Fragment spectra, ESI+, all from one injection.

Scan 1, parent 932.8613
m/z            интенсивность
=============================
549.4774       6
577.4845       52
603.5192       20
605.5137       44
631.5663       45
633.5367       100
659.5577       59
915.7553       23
The ion is C59H114NO6+. It comes off at 29.1 min.

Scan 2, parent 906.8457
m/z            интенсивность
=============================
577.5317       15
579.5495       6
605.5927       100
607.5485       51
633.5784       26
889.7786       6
Ion formula probably C57H112NO6+. It comes off at 29.2 min.

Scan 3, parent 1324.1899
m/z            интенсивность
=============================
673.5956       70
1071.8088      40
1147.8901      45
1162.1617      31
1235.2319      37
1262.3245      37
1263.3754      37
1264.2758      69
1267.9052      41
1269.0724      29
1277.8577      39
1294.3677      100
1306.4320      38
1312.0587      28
The ion is C90H156NaO4+. This ion alone may not settle the call. It comes off at 29.2 min.

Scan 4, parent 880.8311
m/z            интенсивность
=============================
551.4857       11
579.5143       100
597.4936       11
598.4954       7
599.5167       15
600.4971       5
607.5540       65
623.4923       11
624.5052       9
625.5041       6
The ion is C55H110NO6+. It comes off at 29.3 min.

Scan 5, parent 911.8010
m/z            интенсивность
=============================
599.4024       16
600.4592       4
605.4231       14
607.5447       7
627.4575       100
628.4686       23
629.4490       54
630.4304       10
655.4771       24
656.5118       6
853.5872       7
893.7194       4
The ion is C57H108NaO6+. This scan alone may not settle the call. It comes off at 29.4 min.

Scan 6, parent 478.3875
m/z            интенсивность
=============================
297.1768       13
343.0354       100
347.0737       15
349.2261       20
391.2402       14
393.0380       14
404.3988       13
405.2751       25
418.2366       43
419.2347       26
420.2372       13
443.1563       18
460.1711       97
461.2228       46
Ion formula probably C29H52NO4+. Some main peaks are unassigned, so the spectrum may be mixed. It comes off at 29.7 min.

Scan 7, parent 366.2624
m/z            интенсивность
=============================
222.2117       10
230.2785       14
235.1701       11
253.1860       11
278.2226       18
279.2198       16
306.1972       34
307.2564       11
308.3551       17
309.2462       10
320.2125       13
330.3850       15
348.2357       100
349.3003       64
Ion formula probably C21H36NO4+. This scan alone may not settle the call. Some main peaks are unassigned, so the spectrum may be mixed. It comes off at 29.8 min.

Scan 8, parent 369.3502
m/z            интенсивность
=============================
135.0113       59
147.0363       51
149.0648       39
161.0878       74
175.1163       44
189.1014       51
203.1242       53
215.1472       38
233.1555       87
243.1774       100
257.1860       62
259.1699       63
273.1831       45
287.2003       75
The ion is C27H45+. This scan alone may not settle the call. Some main peaks are unassigned, so the spectrum may be mixed. It comes off at 30.0 min.

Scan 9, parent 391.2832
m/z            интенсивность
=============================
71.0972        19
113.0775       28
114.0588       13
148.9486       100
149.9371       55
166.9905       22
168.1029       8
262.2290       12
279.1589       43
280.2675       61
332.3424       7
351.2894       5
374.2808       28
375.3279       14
Ion formula probably C24H39O4+. This scan alone may not settle the call. Some main peaks are unassigned, so the spectrum may be mixed. It comes off at 30.2 min.

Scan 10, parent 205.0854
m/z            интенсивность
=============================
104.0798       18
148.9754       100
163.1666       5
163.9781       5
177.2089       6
Ion formula probably C12H13O3+. This scan alone may not settle the call. Some main peaks are unassigned, so the spectrum may be mixed. It comes off at 30.4 min.

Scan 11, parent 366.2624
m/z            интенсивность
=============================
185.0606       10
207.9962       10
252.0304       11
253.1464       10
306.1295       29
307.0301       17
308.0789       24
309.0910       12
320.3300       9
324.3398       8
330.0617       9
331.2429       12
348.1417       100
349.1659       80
Ion formula probably C21H36NO4+. Some main peaks are unassigned, so the spectrum may be mixed. It comes off at 30.6 min.

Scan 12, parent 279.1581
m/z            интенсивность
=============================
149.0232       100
C16H23O4+; most likely C16H22O4 as [M+H]+. No structure assigned. Class: Benzene and substituted derivatives. Estimated probability 0.89. It comes off at 30.6 min.
Ranked candidates for C16H22O4 [M+H]+: Dibutyl phthalate, CCCCOC(=O)c1ccccc1C(=O)OCCCC: 30%; Diisobutyl phthalate, CC(C)COC(=O)c1ccccc1C(=O)OCC(C)C: 5%; Octyl hydrogen phthalate, CCCCCCCCOC(=O)c1ccccc1C(=O)O: 5%; other: 60%

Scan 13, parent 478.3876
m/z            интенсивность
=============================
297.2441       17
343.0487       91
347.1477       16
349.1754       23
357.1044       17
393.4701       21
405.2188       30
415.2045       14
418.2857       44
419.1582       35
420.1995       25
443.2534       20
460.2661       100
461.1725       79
Ion formula probably C29H52NO4+. Some main peaks are unassigned, so the spectrum may be mixed. It comes off at 30.8 min.

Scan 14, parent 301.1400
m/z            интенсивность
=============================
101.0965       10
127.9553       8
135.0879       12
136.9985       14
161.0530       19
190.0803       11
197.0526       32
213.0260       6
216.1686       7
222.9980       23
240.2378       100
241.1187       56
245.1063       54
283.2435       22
Mass differences fit C2H4O2 to 241.1187. Ion formula probably C16H22NaO4+. It comes off at 30.9 min.

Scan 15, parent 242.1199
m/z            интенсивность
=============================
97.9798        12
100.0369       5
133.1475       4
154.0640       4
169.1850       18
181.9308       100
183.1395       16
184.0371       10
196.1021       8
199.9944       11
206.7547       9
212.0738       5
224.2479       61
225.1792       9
Ion formula probably C12H20NO2S+. This scan alone may not settle the call. Some main peaks are unassigned, so the spectrum may be mixed. It comes off at 30.9 min.

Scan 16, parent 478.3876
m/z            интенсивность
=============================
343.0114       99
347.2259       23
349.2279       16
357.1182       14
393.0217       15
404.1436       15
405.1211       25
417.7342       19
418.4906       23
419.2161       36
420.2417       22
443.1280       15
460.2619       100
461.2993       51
Ion formula probably C29H52NO4+. Some main peaks are unassigned, so the spectrum may be mixed. It comes off at 31.2 min.

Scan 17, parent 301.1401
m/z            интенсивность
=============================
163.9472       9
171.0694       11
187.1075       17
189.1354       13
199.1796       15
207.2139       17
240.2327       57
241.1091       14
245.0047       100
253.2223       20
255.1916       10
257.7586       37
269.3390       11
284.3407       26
Ion formula probably C16H22NaO4+. This scan alone may not settle the call. It comes off at 31.5 min.

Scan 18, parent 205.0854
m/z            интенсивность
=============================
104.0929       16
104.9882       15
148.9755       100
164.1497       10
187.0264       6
Ion formula probably C12H13O3+. This scan alone may not settle the call. Some main peaks are unassigned, so the spectrum may be mixed. It comes off at 31.6 min.

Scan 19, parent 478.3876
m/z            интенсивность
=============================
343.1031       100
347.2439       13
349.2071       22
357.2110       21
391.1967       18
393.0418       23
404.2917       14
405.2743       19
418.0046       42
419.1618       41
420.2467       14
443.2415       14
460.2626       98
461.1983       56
Ion formula probably C29H52NO4+. Some main peaks are unassigned, so the spectrum may be mixed. It comes off at 31.6 min.

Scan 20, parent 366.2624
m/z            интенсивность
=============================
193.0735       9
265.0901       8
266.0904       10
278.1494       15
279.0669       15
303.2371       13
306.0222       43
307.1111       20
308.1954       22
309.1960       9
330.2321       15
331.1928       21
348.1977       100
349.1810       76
Ion formula probably C21H36NO4+. This scan alone may not settle the call. Some main peaks are unassigned, so the spectrum may be mixed. It comes off at 31.7 min.

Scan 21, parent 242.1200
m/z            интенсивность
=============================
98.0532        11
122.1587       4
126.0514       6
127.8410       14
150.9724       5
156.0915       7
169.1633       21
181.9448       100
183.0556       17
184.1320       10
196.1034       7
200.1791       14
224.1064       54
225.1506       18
Ion formula probably C12H20NO2S+. This scan alone may not settle the call. Some main peaks are unassigned, so the spectrum may be mixed. It comes off at 31.8 min.

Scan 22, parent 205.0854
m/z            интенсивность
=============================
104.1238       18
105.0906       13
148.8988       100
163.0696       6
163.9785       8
Ion formula probably C12H13O3+. This scan alone may not settle the call. Some main peaks are unassigned, so the spectrum may be mixed. It comes off at 32.2 min.

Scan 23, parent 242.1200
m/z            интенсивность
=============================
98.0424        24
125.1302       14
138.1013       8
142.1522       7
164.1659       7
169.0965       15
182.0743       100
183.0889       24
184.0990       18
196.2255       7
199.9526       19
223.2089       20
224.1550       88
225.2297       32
Ion formula probably C12H20NO2S+. This scan alone may not settle the call. Some main peaks are unassigned, so the spectrum may be mixed. It comes off at 32.3 min.

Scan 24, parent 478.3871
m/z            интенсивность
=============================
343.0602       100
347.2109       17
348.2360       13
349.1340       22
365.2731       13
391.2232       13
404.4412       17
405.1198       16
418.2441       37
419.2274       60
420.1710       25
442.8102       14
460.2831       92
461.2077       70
Ion formula probably C29H52NO4+. This scan alone may not settle the call. Some main peaks are unassigned, so the spectrum may be mixed. It comes off at 32.4 min.

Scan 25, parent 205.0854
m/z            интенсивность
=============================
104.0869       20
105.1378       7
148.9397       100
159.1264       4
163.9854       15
The ion is C12H13O3+. This scan alone may not settle the call. Some main peaks are unassigned, so the spectrum may be mixed. It comes off at 32.7 min.

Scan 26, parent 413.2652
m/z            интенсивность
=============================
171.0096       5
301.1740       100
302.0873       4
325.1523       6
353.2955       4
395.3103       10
Ion formula probably C24H38NaO4+. It comes off at 32.7 min.

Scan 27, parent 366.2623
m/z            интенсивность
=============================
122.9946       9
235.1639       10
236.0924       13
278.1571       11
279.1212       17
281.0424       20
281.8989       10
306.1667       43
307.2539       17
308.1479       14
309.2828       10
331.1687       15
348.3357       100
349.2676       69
Ion formula probably C21H36NO4+. Some main peaks are unassigned, so the spectrum may be mixed. It comes off at 32.9 min.

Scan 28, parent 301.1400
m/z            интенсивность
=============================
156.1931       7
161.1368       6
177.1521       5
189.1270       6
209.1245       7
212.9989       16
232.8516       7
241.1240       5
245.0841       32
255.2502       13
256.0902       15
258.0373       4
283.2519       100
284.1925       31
Ion formula probably C16H22NaO4+. This scan alone may not settle the call. It comes off at 32.9 min.

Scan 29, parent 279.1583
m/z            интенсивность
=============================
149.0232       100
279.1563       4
C16H23O4+; most likely C16H22O4 as [M+H]+. No structure assigned. Class: Benzene and substituted derivatives. Estimated probability 0.77. It comes off at 32.9 min.
Ranked candidates for C16H22O4 [M+H]+: Dibutyl phthalate, CCCCOC(=O)c1ccccc1C(=O)OCCCC: 27%; Octyl hydrogen phthalate, CCCCCCCCOC(=O)c1ccccc1C(=O)O: 7%; Diisobutyl phthalate, CC(C)COC(=O)c1ccccc1C(=O)OCC(C)C: 7%; other: 59%

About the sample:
Source: Homo sapiens
Acquired on: LTQ Velos ETD
Study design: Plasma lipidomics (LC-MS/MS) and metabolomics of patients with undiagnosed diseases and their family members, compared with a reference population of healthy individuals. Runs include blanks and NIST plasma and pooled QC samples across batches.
Run details: method: LC-MS/MS lipidomics, positive mode; material: blood plasma; clinical group: undiagnosed disease network participant (proband or relative)
Title: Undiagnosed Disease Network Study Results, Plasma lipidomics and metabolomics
